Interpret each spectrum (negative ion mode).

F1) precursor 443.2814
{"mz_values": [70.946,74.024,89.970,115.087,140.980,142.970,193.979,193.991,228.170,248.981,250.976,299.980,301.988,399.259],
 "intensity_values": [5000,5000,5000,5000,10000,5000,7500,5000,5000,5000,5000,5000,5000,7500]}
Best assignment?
By mass alone: 115.087 C5H11N2O-, 74.024 C2H4NO2-. No formula scored well. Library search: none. It comes off at 3.7 min.

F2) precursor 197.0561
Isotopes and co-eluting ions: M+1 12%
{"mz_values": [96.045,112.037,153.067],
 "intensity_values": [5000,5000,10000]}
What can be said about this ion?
Likely formula C8H10N2O4 ([M-H]-, ion C8H9N2O4-). Estimated probability 0.91. It comes off at 3.7 min.
Fragment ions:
- 153.067: C7H9N2O2- (CO2 lost)
- 96.045: C5H6NO-

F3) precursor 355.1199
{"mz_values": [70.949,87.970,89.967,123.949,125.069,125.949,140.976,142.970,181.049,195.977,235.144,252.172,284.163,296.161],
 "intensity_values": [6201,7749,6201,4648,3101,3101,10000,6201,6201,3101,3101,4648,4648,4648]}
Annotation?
Ion formula probably C20H19O6-. This scan alone may not settle the call. Some main peaks are unassigned, so the spectrum may be mixed. The spectrum may be mixed. It comes off at 3.8 min.

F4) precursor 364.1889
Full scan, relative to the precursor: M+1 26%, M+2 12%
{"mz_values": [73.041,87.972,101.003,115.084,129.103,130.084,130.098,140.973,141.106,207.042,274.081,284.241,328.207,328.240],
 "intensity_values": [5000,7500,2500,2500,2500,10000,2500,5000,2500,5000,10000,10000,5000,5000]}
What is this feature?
By mass alone: 73.041 C2H5N2O-. No formula scored well. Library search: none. It comes off at 3.8 min.

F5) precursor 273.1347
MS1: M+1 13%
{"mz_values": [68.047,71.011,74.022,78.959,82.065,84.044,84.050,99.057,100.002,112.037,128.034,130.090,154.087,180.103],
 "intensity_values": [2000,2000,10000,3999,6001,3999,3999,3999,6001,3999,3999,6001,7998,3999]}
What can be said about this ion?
By mass alone: 99.057 C4H7N2O-, 82.065 C5H8N-. No formula scored well. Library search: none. It comes off at 3.8 min.

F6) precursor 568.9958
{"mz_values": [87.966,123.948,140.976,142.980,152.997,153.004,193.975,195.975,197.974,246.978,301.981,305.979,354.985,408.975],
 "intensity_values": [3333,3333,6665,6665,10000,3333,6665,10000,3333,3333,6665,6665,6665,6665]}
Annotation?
Likely inorganic or metal-containing ion. Estimated probability 0.65. The spectrum may be mixed. It comes off at 3.8 min.

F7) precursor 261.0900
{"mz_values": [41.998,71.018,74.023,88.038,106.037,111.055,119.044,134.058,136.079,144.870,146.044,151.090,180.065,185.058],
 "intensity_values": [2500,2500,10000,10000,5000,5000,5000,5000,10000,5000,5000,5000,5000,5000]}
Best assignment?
No formula scored well. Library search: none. It comes off at 3.8 min.

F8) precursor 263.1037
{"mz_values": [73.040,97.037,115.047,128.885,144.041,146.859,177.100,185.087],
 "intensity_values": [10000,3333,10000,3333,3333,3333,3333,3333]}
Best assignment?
Ion formula probably C13H15N2O4-. Some main peaks are unassigned, so the spectrum may be mixed. It comes off at 3.8 min.

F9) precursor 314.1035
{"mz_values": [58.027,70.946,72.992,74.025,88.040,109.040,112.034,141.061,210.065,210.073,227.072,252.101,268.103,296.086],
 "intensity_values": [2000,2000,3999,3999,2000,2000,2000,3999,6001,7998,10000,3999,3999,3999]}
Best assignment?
Ion formula probably C17H16NO5-. It comes off at 3.8 min.

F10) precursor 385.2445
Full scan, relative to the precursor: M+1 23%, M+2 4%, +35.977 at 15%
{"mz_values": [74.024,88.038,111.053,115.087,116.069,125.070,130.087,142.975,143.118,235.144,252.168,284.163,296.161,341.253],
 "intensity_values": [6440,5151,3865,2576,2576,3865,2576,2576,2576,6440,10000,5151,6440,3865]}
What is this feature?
Mass differences fit CO2 to 341.253. By mass alone: 115.087 C5H11N2O-, 74.024 C2H4NO2-. Candidate ion formulas, none certain: C18H33N4O5- (score 0.10, explains 65%). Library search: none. It comes off at 3.8 min.

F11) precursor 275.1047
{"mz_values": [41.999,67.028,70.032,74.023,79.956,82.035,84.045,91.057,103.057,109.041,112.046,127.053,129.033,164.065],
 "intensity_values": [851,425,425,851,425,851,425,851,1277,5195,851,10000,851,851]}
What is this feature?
Ion formula probably C14H15N2O4-. Some main peaks are unassigned, so the spectrum may be mixed. It comes off at 3.8 min.

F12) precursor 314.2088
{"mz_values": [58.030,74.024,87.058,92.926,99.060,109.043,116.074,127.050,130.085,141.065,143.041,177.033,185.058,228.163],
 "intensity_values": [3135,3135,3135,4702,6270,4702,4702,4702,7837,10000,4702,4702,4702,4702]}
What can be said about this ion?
Ion formula C15H28N3O4-; adduct and structure open. This scan alone may not settle the call. Some main peaks are unassigned, so the spectrum may be mixed. The spectrum may be mixed. It comes off at 3.8 min.

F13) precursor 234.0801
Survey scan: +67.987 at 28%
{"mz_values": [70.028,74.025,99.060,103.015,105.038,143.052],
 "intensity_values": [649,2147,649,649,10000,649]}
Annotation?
Likely formula C9H17NO4S ([M-H]-, ion C9H16NO4S-). This scan alone may not settle the call. Estimated probability 0.87. It comes off at 3.8 min.
Chance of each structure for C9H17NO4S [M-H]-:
- 2-acetamido-3-(4-hydroxybutan-2-ylsulfanyl)propanoic acid, CC(=O)NC(CSC(C)CCO)C(=O)O: 0.12
- 2-acetamido-3-(3-hydroxybutylsulfanyl)propanoic acid, CC(=O)NC(CSCCC(C)O)C(=O)O: 0.07
- not listed: 0.81
Fragment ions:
- 143.052: C7H11OS- (C2H5NO3 lost)
- 105.038: C4H9OS-
- 74.025: C2H4NO2-

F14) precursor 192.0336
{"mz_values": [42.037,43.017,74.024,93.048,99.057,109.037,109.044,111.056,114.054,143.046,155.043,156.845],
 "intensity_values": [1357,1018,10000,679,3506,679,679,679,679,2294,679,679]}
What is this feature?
By mass alone: 74.024 C2H4NO2-. No formula scored well. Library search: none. It comes off at 3.9 min.

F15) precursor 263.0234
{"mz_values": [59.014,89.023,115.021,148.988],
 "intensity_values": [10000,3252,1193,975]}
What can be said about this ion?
By mass alone: 89.023 C3H5O3-, 59.014 C2H3O2-. No formula scored well. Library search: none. It comes off at 3.9 min.

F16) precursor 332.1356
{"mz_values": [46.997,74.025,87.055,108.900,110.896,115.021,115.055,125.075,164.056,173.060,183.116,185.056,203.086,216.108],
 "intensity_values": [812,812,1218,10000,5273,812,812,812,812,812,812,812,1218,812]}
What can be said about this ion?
By mass alone: 115.055 C9H7-, 74.025 C2H4NO2-. No formula scored well. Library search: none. The spectrum may be mixed. It comes off at 3.9 min.

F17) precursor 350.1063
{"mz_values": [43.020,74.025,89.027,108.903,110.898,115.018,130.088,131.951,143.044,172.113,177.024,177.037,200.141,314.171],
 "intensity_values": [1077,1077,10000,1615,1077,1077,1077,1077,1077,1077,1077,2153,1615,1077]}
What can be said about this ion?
Candidate ion formulas, none certain: C17H20NO5S- (score 0.68, explains 61%). If right, neutral C17H21NO5S, [M-H]-. Under C17H20NO5S-: main product ions: 177.037 C10H9OS-, 177.024 C6H9O4S-, 172.113 C12H14N-, 74.025 C2H4NO2-. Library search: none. It comes off at 3.9 min.

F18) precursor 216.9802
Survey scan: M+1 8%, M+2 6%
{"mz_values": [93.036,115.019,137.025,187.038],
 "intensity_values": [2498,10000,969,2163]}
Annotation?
Ion formula C7H5O6S-; adduct and structure open. This scan alone may not settle the call. Some main peaks are unassigned, so the spectrum may be mixed. It comes off at 3.9 min.

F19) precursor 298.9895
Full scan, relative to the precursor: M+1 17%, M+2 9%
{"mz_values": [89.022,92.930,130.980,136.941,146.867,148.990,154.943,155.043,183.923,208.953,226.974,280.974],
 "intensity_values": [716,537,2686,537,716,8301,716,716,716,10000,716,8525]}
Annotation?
Likely inorganic or metal-containing ion. Estimated probability 0.80. It comes off at 3.9 min.

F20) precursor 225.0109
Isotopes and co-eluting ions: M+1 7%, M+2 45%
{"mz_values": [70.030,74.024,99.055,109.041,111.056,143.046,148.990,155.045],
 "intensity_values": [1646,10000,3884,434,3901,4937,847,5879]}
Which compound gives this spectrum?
By mass alone: 74.024 C2H4NO2-, 70.030 C3H4NO-. No formula scored well. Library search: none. It comes off at 3.9 min.

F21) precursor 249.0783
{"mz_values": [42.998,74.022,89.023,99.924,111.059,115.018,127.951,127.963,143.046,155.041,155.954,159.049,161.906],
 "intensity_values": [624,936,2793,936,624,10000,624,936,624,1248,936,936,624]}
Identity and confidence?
By mass alone: 89.023 C3H5O3-. No formula scored well. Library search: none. It comes off at 3.9 min.

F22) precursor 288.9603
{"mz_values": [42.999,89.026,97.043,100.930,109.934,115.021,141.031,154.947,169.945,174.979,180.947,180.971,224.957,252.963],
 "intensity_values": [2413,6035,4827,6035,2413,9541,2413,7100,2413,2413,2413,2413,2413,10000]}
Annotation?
Likely inorganic or metal-containing ion. Estimated probability 0.65. It comes off at 3.9 min.

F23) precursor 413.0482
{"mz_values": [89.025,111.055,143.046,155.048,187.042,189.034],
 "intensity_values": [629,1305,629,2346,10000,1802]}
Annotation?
By mass alone: 143.046 C5H7N2O3-, 89.025 C3H5O3-. No formula scored well. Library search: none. It comes off at 3.9 min.

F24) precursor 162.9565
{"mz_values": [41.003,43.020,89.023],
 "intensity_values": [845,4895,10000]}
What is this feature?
No formula scored well. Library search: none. It comes off at 3.9 min.

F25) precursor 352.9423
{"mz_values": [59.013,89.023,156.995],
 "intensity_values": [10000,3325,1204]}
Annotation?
Reads as salt cluster ion (C6H12O10PK2-). This scan alone may not settle the call. Estimated probability 0.75. It comes off at 3.9 min.

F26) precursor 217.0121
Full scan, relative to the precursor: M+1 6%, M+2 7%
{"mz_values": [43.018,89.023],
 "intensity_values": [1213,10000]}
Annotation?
Ion formula probably C4H10O8P-. May be an in-source fragment. Estimated probability 0.63. It comes off at 4.0 min.
Fragment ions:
- 89.023: C3H5O3-
- 43.018: C2H3O-

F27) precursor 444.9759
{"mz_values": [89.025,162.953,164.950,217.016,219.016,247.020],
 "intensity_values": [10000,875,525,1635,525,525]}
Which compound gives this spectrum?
By mass alone: 89.025 C3H5O3-. Candidate ion formulas, none certain: C13H9N4O10S2- (score 0.09, explains 92%). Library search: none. It comes off at 4.0 min.

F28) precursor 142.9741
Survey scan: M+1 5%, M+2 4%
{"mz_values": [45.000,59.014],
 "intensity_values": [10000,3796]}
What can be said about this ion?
Reads as salt cluster ion (C3H4O4K-). Estimated probability 0.97. It comes off at 4.0 min.

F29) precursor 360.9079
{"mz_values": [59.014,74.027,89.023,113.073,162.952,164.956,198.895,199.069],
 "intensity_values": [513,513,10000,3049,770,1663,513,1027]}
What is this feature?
By mass alone: 89.023 C3H5O3-, 59.014 C2H3O2-. No formula scored well. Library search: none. It comes off at 4.0 min.

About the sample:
Species: Homo sapiens
Acquired on: ABI Sciex 6600 TripleTOF
Genotype: circLARP2 knockout
Material: Cultured cells
Strain: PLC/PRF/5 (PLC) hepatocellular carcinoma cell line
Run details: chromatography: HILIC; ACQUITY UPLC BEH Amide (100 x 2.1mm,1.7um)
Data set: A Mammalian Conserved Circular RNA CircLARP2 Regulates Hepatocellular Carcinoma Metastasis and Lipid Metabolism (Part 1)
